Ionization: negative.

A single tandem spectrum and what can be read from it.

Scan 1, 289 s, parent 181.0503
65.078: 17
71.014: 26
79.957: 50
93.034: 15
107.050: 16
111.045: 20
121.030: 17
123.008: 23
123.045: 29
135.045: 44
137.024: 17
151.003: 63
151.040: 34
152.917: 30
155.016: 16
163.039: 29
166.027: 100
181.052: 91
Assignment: Neutral losses: H2O to 163.039, CH2O to 151.040, CH2O2 to 135.045, C2H4O2 to 121.030. Fragments with one fitting formula: 123.045 C7H7O2-, 111.045 C6H7O2-, 107.050 C7H7O-, 93.034 C6H5O-, 71.014 C3H3O2-.
